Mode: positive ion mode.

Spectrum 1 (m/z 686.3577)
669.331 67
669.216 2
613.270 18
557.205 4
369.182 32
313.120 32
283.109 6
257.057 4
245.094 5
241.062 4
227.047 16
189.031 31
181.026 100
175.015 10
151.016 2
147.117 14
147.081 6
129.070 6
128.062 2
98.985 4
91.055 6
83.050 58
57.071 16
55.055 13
Tentative composition C34H58NO9P2+. (p = 0.69). Eluted at 503 s.
Fragment ions: 55.055: C4H7+; 57.071: C4H9+; 83.050: C5H7O+; 91.055: C7H7+; 98.985: H4O4P+; 129.070: C10H9+; 147.081: C10H11O+; 147.117: C11H15+; 175.015: C6H8O4P+; 181.026: C5H10O5P+; 189.031: C7H10O4P+; 227.047: C10H12O4P+; 241.062: C11H14O4P+; 245.094: C11H18O4P+; 257.057: C11H14O5P+; 283.109: C14H20O4P+; 313.120: C15H22O5P+; 613.270: C30H47O9P2+ loss of C4H11N; 669.331: C34H55O9P2+ loss of NH3
Possible structures for C34H54O9P2 [M+NH4]+ (probability): COP(=O)(OCC1(CO)COP(=O)(Oc2ccc(C(C)(C)C)cc2C(C)(C)C)OC1)Oc1ccc(C(C)(C)C)cc1C(C)(C)C (in silico), p=11%; not listed, p=89%

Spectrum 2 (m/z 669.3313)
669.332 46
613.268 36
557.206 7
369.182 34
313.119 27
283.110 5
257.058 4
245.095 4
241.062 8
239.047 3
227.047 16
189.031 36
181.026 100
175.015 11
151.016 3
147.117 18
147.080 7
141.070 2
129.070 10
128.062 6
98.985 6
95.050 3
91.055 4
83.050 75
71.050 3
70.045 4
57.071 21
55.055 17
Likely formula C34H54O9P2 ([M+H]+, ion C34H55O9P2+). (p = 0.85). Eluted at 503 s.
Fragment ions: 55.055: C4H7+; 57.071: C4H9+; 83.050: C5H7O+; 98.985: H4O4P+; 129.070: C10H9+; 147.080: C10H11O+; 147.117: C11H15+; 175.015: C6H8O4P+; 181.026: C5H10O5P+; 189.031: C7H10O4P+; 227.047: C10H12O4P+; 241.062: C11H14O4P+; 245.095: C11H18O4P+; 283.110: C14H20O4P+; 313.119: C15H22O5P+; 369.182: C19H30O5P+; 557.206: C26H39O9P2+; 613.268: C30H47O9P2+ loss of C4H8; 669.332: C34H55O9P2+ precursor
Possible structures for C34H54O9P2 [M+H]+ (probability): COP(=O)(OCC1(CO)COP(=O)(Oc2ccc(C(C)(C)C)cc2C(C)(C)C)OC1)Oc1ccc(C(C)(C)C)cc1C(C)(C)C (in silico), p=19%; not listed, p=81%

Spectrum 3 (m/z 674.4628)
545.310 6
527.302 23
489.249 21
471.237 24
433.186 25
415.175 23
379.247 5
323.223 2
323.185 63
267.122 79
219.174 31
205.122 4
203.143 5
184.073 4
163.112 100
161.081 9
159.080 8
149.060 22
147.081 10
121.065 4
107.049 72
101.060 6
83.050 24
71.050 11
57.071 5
[M+NH4]+ of C39H60O8, probably CC(C)(C)c1cc(CCC(=O)OCC(CO)(CO)COC(=O)CCc2cc(C(C)(C)C)c(O)c(C(C)(C)C)c2)cc(C(C)(C)C)c1O. Likely class: Benzene and substituted derivatives. (p = 0.76). Eluted at 499 s.
Fragment ions: 57.071: C4H9+ from *C(C)(C)C; 71.050: C4H7O+; 83.050: C5H7O+; 101.060: C5H9O2+; 107.049: C7H7O+ hydroxybenzyl; 147.081: C10H11O+; 149.060: C9H9O2+; 159.080: C11H11O+; 161.081: C7H13O4+; 163.112: C11H15O+; 203.143: C14H19O+; 219.174: C15H23O+ from *Cc1cc(C(C)(C)C)c(O)c(C(C)(C)C)c1; 267.122: C14H19O5+; 323.185: C18H27O5+; 433.186: C23H29O8+; 489.249: C27H37O8+; 545.310: C31H45O8+
Possible structures for C39H60O8 [M+NH4]+ (probability): CC(C)(C)c1cc(CCC(=O)OCC(CO)(CO)COC(=O)CCc2cc(C(C)(C)C)c(O)c(C(C)(C)C)c2)cc(C(C)(C)C)c1O, p=76%; not listed, p=24%

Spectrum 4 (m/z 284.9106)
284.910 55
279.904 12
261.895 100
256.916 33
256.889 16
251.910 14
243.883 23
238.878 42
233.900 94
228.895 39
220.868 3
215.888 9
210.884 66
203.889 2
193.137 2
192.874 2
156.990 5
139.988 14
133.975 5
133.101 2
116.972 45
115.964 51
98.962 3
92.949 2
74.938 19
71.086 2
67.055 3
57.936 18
Reads as inorganic or metal-containing ion. (p = 0.80). Eluted at 502 s.

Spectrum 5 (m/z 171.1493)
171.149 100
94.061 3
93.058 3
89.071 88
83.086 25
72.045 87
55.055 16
Likely formula C9H18N2O ([M+H]+, ion C9H19N2O+). (p = 0.90). Eluted at 502 s.
Fragment ions: 55.055: C4H7+; 72.045: C3H6NO+ loss of C6H13N; 83.086: C6H11+ loss of C3H8N2O; 89.071: C3H9N2O+ loss of C6H10; 171.149: C9H19N2O+ precursor
Possible structures for C9H18N2O [M+H]+ (probability): 3-Cyclohexyl-1,1-dimethylurea, CN(C)C(=O)NC1CCCCC1, p=28%; not listed, p=72%

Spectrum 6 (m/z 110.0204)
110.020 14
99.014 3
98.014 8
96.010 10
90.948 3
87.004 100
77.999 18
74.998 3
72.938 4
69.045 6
Likely magnesium adduct ion: MgC2H4N3O+. A better scan would help confirm this. (p = 0.90). Eluted at 506 s.

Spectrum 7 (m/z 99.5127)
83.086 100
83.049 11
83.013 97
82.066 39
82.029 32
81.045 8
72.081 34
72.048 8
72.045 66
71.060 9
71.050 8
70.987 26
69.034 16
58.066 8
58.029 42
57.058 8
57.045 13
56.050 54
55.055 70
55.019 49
Unassigned. Eluted at 506 s.

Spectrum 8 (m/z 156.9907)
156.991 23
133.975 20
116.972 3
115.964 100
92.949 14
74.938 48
Reads as inorganic or metal-containing ion. (p = 0.80). Eluted at 503 s.

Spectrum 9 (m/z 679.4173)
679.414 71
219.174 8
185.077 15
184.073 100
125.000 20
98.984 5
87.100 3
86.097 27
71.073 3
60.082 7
Fragments with one fitting formula: 86.097 C5H12N+, 60.082 C3H10N+. Eluted at 500 s.

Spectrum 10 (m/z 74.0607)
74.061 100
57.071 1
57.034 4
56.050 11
Tentative composition C3H8NO+. (p = 0.89). Eluted at 505 s.
Fragment ions: 56.050: C3H6N+ loss of H2O; 57.034: C3H5O+ loss of NH3; 74.061: C3H8NO+ precursor
Possible structures for C3H7NO [M+H]+ (probability): 2-aminoprop-2-en-1-ol, C=C(N)CO, p=15%; N-Methylacetamide, CNC(C)=O, p=11%; Propanamide, CCC(N)=O, p=9%; 3-aminoprop-2-en-1-ol, NC=CCO, p=8%; Aminoacetone, CC(=O)CN, p=7%; not listed, p=50%

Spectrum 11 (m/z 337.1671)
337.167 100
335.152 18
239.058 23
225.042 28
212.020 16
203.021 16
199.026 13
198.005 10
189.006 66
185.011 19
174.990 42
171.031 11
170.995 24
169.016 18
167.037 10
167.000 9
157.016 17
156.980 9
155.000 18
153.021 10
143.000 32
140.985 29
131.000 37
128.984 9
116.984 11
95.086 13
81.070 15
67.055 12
Likely nickel adduct ion: NiC18H31O2+. (p = 0.95). Eluted at 496 s.

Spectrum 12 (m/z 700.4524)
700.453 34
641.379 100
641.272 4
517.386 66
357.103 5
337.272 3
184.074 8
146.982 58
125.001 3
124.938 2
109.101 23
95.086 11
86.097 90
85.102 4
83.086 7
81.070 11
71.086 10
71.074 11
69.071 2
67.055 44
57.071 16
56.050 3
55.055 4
Likely the lipid PC 27:1;O (C35H68NO9P, [M+Na]+). (p = 0.74). Eluted at 491 s.
Fragment ions: 57.071: C4H9+; 67.055: C5H7+; 71.086: C5H11+; 81.070: C6H9+; 83.086: C6H11+; 86.097: C5H12N+; 95.086: C7H11+; 109.101: C8H13+; 146.982: C2H5NaO4P+; 517.386: C30H54NaO5+; 641.379: C32H59NaO9P+ loss of C3H9N; 700.453: C35H68NNaO9P+ precursor

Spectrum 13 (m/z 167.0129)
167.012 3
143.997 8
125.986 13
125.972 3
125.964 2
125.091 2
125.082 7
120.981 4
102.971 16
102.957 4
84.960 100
Reads as inorganic or metal-containing ion. (p = 0.80). Eluted at 494 s.

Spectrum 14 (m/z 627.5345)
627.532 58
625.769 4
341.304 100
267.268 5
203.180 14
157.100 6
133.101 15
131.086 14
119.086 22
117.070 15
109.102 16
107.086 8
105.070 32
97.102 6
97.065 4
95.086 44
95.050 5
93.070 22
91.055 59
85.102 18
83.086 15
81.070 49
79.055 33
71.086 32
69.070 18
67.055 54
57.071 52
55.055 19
Fragments with one fitting formula: 133.101 C10H13+, 131.086 C10H11+, 119.086 C9H11+, 117.070 C9H9+, 109.102 C8H13+, 107.086 C8H11+, 105.070 C8H9+, 97.102 C7H13+, 95.086 C7H11+, 93.070 C7H9+, 91.055 C7H7+, 85.102 C6H13+, 83.086 C6H11+, 81.070 C6H9+, 79.055 C6H7+, 71.086 C5H11+, 69.070 C5H9+, 67.055 C5H7+, 57.071 C4H9+, 55.055 C4H7+. Possible markers: 91.055 (benzyl or tropylium). Eluted at 493 s.

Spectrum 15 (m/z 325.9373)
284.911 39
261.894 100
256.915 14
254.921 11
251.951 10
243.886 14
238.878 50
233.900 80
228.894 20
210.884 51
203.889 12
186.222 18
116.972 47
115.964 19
Reads as inorganic or metal-containing ion. (p = 0.80). Eluted at 495 s.

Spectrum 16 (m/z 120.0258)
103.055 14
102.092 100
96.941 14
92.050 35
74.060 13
No annotation. Eluted at 496 s.

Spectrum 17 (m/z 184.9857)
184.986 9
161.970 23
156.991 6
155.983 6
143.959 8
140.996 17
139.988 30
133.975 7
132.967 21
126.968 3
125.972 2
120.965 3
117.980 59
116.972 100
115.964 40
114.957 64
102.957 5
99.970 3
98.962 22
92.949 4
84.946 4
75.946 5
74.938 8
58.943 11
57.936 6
Reads as inorganic or metal-containing ion. (p = 0.80). Eluted at 495 s.

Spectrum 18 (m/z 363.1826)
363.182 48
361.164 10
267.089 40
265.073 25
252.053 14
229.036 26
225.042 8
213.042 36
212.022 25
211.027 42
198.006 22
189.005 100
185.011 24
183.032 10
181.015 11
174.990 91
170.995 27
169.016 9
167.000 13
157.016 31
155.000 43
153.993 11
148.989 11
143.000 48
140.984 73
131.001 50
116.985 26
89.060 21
Reads as metal adduct ion. (p = 0.59). Eluted at 501 s.

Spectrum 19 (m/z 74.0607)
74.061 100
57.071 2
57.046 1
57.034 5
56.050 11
Tentative composition C3H8NO+. (p = 0.89). Eluted at 493 s.
Fragment ions: 56.050: C3H6N+ loss of H2O; 57.034: C3H5O+ loss of NH3; 74.061: C3H8NO+ precursor
Possible structures for C3H7NO [M+H]+ (probability): 2-aminoprop-2-en-1-ol, C=C(N)CO, p=15%; N-Methylacetamide, CNC(C)=O, p=11%; Propanamide, CCC(N)=O, p=9%; 3-aminoprop-2-en-1-ol, NC=CCO, p=8%; Aminoacetone, CC(=O)CN, p=7%; not listed, p=50%

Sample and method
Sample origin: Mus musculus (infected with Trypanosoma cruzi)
Mass spectrometer: Q Exactive
Material: blood plasma
Method: polar C18, positive mode, Q Exactive
Health: acute Chagas disease
Extract: methanol (100%)
Latitude and longitude as deposited: 35.19 N, 97.44 W
Treatment: vehicle
Study: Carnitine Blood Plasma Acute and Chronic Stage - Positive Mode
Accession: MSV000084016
